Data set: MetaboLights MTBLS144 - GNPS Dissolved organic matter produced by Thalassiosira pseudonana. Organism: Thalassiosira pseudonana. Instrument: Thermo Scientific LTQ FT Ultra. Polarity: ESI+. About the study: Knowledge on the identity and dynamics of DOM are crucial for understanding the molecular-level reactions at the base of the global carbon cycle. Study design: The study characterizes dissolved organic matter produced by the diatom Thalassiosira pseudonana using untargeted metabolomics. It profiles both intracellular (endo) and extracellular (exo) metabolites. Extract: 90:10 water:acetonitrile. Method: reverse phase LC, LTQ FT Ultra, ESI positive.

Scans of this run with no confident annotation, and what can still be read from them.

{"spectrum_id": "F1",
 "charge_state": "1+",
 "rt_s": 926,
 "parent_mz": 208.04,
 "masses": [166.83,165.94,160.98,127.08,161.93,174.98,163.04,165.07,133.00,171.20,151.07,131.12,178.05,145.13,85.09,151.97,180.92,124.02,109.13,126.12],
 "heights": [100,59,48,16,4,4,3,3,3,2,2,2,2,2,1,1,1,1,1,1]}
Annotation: Reads as inorganic or metal-containing ion. This scan alone may not settle the call. (p = 0.78)

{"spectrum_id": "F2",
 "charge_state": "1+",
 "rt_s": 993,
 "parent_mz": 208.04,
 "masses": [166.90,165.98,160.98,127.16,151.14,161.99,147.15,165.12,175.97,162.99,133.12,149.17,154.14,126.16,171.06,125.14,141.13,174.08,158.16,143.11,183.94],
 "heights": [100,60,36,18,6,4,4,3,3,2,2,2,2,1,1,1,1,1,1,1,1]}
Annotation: Reads as inorganic or metal-containing ion. (p = 0.80)

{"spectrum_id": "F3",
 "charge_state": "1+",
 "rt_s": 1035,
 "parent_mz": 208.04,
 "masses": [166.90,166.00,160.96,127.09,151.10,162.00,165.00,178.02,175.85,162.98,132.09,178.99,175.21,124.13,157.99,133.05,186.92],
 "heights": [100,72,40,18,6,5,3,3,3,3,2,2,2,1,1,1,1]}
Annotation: Reads as inorganic or metal-containing ion. This scan alone may not settle the call. (p = 0.75)

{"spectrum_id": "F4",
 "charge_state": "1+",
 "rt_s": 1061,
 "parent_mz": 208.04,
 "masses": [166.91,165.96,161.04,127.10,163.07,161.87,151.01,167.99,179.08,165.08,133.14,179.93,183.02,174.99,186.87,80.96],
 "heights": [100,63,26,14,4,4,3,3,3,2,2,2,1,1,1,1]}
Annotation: Reads as inorganic or metal-containing ion. This scan alone may not settle the call. (p = 0.68)

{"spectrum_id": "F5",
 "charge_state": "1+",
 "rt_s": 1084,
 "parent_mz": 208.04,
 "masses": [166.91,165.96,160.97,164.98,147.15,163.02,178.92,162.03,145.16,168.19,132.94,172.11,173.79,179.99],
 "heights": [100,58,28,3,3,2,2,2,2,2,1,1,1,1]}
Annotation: Reads as inorganic or metal-containing ion. (p = 0.65)

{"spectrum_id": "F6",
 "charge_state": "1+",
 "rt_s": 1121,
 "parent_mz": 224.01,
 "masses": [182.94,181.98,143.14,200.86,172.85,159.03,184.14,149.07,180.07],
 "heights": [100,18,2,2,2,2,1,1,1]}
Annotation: Reads as inorganic or metal-containing ion. (p = 0.65)

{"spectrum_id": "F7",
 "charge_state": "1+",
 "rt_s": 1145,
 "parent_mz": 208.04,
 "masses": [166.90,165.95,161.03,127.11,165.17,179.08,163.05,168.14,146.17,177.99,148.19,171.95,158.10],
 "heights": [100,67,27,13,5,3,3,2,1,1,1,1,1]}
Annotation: Reads as inorganic or metal-containing ion. This scan alone may not settle the call. (p = 0.74)

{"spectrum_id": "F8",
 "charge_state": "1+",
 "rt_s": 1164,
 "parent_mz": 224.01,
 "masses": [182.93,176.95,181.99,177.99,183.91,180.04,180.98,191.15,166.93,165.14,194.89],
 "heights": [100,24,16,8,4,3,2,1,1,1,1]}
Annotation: Reads as inorganic or metal-containing ion. (p = 0.65)

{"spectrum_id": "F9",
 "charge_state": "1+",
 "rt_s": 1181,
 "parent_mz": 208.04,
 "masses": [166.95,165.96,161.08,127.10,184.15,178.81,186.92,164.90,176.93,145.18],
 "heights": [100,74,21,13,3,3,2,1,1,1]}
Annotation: Reads as inorganic or metal-containing ion. (p = 0.80)

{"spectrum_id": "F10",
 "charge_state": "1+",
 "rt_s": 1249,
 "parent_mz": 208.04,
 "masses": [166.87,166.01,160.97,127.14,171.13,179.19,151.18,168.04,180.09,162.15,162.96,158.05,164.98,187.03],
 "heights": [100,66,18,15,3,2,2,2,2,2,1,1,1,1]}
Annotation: Reads as inorganic or metal-containing ion. (p = 0.80)

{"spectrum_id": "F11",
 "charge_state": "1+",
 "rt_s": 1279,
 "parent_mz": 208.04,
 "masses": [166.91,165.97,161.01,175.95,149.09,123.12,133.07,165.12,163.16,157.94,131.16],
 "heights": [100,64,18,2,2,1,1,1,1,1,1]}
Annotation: Reads as inorganic or metal-containing ion. (p = 0.65)

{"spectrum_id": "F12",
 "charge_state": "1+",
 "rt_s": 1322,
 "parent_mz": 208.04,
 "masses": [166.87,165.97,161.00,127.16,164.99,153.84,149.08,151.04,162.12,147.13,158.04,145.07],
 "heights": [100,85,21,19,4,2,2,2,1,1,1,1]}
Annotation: Reads as inorganic or metal-containing ion. This scan alone may not settle the call. (p = 0.78)

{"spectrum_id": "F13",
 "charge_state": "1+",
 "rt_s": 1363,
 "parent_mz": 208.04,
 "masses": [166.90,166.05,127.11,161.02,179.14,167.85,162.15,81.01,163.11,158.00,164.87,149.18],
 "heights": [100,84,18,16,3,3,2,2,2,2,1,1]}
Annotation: Reads as inorganic or metal-containing ion. This scan alone may not settle the call. (p = 0.76)

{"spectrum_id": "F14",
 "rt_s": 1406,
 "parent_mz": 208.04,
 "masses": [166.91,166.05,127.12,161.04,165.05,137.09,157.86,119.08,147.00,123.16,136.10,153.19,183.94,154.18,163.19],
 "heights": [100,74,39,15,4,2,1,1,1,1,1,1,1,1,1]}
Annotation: Reads as inorganic or metal-containing ion. This scan alone may not settle the call. (p = 0.78)

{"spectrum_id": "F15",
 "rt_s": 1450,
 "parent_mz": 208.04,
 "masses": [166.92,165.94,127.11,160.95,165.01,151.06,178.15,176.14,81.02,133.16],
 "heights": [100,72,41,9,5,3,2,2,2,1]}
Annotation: Reads as inorganic or metal-containing ion. This scan alone may not settle the call. (p = 0.78)

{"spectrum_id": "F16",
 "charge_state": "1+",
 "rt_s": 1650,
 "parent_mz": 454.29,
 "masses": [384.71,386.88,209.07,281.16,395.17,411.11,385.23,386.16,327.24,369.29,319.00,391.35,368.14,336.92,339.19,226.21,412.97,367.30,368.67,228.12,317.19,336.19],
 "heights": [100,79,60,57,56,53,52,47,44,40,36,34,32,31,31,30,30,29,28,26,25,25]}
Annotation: Tentative composition C21H45NO7P+. This scan alone may not settle the call.

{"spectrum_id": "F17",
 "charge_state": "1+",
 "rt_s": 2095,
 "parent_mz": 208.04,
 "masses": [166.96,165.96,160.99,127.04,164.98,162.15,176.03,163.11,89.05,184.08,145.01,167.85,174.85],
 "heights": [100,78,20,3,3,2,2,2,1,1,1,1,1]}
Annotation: Reads as inorganic or metal-containing ion. This scan alone may not settle the call. (p = 0.78)
